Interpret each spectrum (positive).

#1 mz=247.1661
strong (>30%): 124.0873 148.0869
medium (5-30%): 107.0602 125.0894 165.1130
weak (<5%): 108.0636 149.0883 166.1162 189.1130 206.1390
Tentative composition C12H19N6+. (p = 0.74). Retention 14.2 min.
Fragment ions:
- 165.1130: C8H13N4+ (loss of C4H6N2)
- 148.0869: C8H10N3+ (loss of C4H9N3)
- 124.0873: C6H10N3+ (loss of C6H9N3)
- 107.0602: C6H7N2+ (loss of C6H12N4)

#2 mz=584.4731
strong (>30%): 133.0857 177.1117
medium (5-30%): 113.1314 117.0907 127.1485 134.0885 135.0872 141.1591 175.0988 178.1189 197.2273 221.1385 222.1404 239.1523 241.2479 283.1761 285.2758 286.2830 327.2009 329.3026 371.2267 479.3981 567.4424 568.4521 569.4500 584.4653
[M+NH4]+ of C30H62O9; a weak lead is CCCCCCCCCCCCCCOCCOCCOCCOCCOCCOCCOCCOCCO or something close to it. (p = 0.52). Retention 9.5 min.
Ranked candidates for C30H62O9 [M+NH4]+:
- CCCCCCCCCCCCCCOCCOCCOCCOCCOCCOCCOCCOCCO 0.52
- not listed 0.48
Fragment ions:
- 567.4424: C30H63O9+ (loss of NH3)
- 479.3981: C26H55O7+ (loss of C4H11NO2)
- 371.2267: C16H35O9+
- 327.2009: C14H31O8+
- 285.2758: C18H37O2+
- 283.1761: C12H27O7+
- 221.1385: C10H21O5+
- 197.2273: C14H29+
- 177.1117: C8H17O4+
- 133.0857: C6H13O3+
- 127.1485: C9H19+
- 117.0907: C6H13O2+
- 113.1314: C8H17+

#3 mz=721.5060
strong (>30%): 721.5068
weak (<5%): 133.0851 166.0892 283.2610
Ion C36H74NaO12+, likely [M+Na]+ of C36H74O12; structure open. Another ion of the same compound would help confirm this. (p = 0.87). Retention 9.4 min.
Fragment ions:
- 721.5068: precursor
- 283.2610: C18H35O2+
- 133.0851: C6H13O3+

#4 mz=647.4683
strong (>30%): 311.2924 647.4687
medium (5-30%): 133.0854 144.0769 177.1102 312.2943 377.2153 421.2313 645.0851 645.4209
Ion C33H68NaO10+, likely [M+Na]+ of C33H68O10; structure open. This scan alone may not settle the call. (p = 0.72). Retention 9.9 min.
Ranked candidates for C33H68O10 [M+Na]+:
- CCCCCCCCCCCCCCCOCCOCCOCCOCCOCCOCCOCCOCCOCCO 0.17
- CCCCCCCCCCCCOCC(C)OCC(C)OCC(C)OCCOCCOCCOCCOCCOCCO 0.07
- CCCCCCCCCCCCCOCCOCCOCCOCCOCCOCCOCCOCCOCCOCC 0.06
- not listed 0.70
Fragment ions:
- 647.4687: precursor
- 377.2153: C16H34NaO8+
- 311.2924: C20H39O2+
- 177.1102: C8H17O4+
- 133.0854: C6H13O3+

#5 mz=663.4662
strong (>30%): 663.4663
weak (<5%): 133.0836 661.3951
Composition C33H68NaO11+; not identified further. Another ion of the same compound would help confirm this. Retention 9.0 min.

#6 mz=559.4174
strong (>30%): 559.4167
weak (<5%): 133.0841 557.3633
Tentative composition C29H60NaO8+. Another ion of the same compound would help confirm this. Retention 10.0 min.

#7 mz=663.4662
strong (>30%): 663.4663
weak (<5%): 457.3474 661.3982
Ion C33H68NaO11+, likely [M+Na]+ of C33H68O11; structure open. Another ion of the same compound would help confirm this. (p = 0.70). Retention 9.0 min.
Fragment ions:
- 663.4663: precursor
- 457.3474: C24H50NaO6+

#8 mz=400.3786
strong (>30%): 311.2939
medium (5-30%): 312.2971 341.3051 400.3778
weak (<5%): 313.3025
[M]+ of C24H50NO3; a weak lead is 2-hydroxyethyl-dimethyl-(2-octadecanoyloxyethyl)azanium, CCCCCCCCCCCCCCCCCC(=O)OCC[N+](C)(C)CCO or something close to it. (p = 0.59). Retention 9.1 min.
Ranked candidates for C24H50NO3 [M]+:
- 2-hydroxyethyl-dimethyl-(2-octadecanoyloxyethyl)azanium, CCCCCCCCCCCCCCCCCC(=O)OCC[N+](C)(C)CCO 0.59
- not listed 0.41
Fragment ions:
- 400.3778: precursor
- 341.3051: C21H41O3+ (loss of C3H9N)
- 311.2939: C20H39O2+ (loss of C4H11NO)

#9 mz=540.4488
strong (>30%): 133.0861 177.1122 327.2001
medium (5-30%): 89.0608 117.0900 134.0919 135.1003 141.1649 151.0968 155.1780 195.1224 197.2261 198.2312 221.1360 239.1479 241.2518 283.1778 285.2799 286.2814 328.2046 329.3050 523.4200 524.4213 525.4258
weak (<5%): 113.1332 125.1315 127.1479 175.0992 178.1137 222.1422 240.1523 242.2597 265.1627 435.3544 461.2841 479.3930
Ion C28H62NO8+, likely [M+NH4]+ of C28H58O8; structure open. This scan alone may not settle the call. (p = 0.85). Retention 9.6 min.
Ranked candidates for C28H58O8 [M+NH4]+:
- CCCCCCCCCCCCCCOCCOCCOCCOCCOCCOCCOCCO 0.36
- not listed 0.64
Fragment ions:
- 524.4213: C27H58NO8+ (loss of CH4)
- 523.4200: C28H59O8+ (loss of NH3)
- 479.3930: C26H55O7+ (loss of C2H7NO)
- 327.2001: C14H31O8+
- 285.2799: C18H37O2+
- 265.1627: C12H25O6+
- 241.2518: C16H33O+
- 239.1479: C10H23O6+
- 197.2261: C14H29+
- 195.1224: C8H19O5+
- 155.1780: C11H23+
- 151.0968: C6H15O4+
- 141.1649: C10H21+
- 135.1003: C6H15O3+
- 125.1315: C9H17+
- 117.0900: C6H13O2+
- 113.1332: C8H17+

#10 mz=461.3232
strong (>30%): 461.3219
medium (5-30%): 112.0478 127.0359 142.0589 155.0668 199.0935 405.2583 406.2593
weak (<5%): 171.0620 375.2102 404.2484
Ion C26H46NaO5+, likely [M+Na]+ of C26H46O5; structure open. Class: Benzene and substituted derivatives. (p = 0.88). Retention 9.2 min.
Fragment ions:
- 461.3219: precursor
- 405.2583: C22H38NaO5+ (loss of C4H8)
- 375.2102: C20H32NaO5+ (loss of C6H14)
- 199.0935: C8H16NaO4+
- 171.0620: C6H12NaO4+
- 155.0668: C6H12NaO3+
- 127.0359: C4H8NaO3+

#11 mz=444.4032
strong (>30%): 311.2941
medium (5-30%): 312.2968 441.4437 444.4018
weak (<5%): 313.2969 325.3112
Tentative composition C26H54NO4+. (p = 0.68). Retention 9.3 min.
Ranked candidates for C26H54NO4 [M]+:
- CCCCCCCCCCCCCCCCCC(=O)OCC[N+](C)(C)CCOCCO (in silico) 0.11
- not listed 0.89
Fragment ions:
- 444.4018: precursor
- 311.2941: C20H39O2+ (loss of C6H15NO2)

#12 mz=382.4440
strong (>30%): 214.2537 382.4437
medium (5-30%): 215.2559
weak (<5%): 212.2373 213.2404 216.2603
[M]+ of C26H56N; a weak lead is Didodecyl-dimethylammonium, CCCCCCCCCCCC[N+](C)(C)CCCCCCCCCCCC or something close to it. This scan alone may not settle the call. (p = 0.69). Retention 10.0 min.
Ranked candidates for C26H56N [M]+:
- Didodecyl-dimethylammonium, CCCCCCCCCCCC[N+](C)(C)CCCCCCCCCCCC 0.37
- not listed 0.63
Fragment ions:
- 382.4437: precursor
- 214.2537: C14H32N+ (loss of C12H24)
- 212.2373: C14H30N+ (loss of C12H26)

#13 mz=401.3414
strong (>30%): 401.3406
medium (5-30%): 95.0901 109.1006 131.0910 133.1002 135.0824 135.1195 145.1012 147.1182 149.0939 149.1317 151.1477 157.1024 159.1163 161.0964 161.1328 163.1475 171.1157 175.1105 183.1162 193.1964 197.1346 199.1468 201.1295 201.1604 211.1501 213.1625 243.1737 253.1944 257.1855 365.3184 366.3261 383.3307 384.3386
Ion C27H45O2+, likely [M+H]+ of C27H44O2; structure open. (p = 0.85). Retention 10.8 min.
Ranked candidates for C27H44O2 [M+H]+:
- 7-Oxocholesterol, CC(C)CCCC(C)C1CCC2C3C(=O)C=C4CC(O)CCC4(C)C3CCC12C 0.30
- 5alpha-Cholestane-3,6-dione, CC(C)CCCC(C)C1CCC2C3CC(=O)C4CC(=O)CCC4(C)C3CCC12C 0.11
- CC(C)CCCC(C)C1CCC2C3C(C=O)=C4CC(O)CCC4(C)C3CCC12C 0.06
- CC(C)CCCC(C)C1CCC2C3C(O)CC4=CCC(=O)CC4(C)C3CCC12C 0.05
- not listed 0.48
Fragment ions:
- 401.3406: precursor
- 383.3307: C27H43O+ (loss of H2O)
- 365.3184: C27H41+ (loss of 2 H2O)
- 243.1737: C17H23O+ (loss of C10H22O)
- 213.1625: C16H21+ (loss of C11H24O2)
- 211.1501: C16H19+ (loss of C11H26O2)
- 201.1295: C14H17O+
- 199.1468: C15H19+
- 197.1346: C15H17+
- 193.1964: C14H25+
- 183.1162: C14H15+
- 175.1105: C12H15O+
- 171.1157: C13H15+
- 163.1475: C12H19+
- 161.1328: C12H17+
- 161.0964: C11H13O+
- 159.1163: C12H15+
- 157.1024: C12H13+
- 151.1477: C11H19+
- 149.1317: C11H17+
- 147.1182: C11H15+
- 145.1012: C11H13+
- 133.1002: C10H13+
- 109.1006: C8H13+

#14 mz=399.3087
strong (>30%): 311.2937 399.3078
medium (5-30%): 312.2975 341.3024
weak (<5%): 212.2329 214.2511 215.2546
[M+Na]+ of C21H44O5; a weak lead is 2-[2-[2-(2-tridecan-7-yloxyethoxy)ethoxy]ethoxy]ethanol, CCCCCCC(CCCCCC)OCCOCCOCCOCCO or something close to it. Class: Organooxygen compounds. Another ion of the same compound would help confirm this. (p = 0.52). Retention 9.1 min.
Fragment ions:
- 399.3078: precursor
- 341.3024: C21H41O3+ (loss of H3NaO2)
- 311.2937: C20H39O2+ (loss of CH5NaO3)

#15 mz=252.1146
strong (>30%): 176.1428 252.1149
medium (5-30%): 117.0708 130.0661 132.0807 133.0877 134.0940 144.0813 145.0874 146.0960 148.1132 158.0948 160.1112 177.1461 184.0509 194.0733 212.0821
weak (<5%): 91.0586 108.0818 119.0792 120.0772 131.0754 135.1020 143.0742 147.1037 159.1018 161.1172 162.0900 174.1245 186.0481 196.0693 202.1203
Formula candidates: C14H19ClNO+, score 0.42. Retention 14.2 min.

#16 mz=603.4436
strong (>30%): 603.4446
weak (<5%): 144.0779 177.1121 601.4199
Ion C31H64NaO9+, likely [M+Na]+ of C31H64O9; structure open. This scan alone may not settle the call. (p = 0.77). Retention 10.0 min.
Ranked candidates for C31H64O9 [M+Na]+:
- CCCCCCCCCCCCCOCCOCCOCCOCCOCCOCCOCCOCCOCC 0.12
- CCCCCCCCCCCCCCCOCCOCCOCCOCCOCCOCCOCCOCCO 0.04
- CCCCCCCCCCCCOCC(C)OCC(C)OCC(C)OCCOCCOCCOCCOCCO 0.03
- not listed 0.81

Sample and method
Organism listed for the study: Homo sapiens
Mass spectrometer: maXis
Sample: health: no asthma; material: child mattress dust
Title: Mattress Dust
Tags: asthma
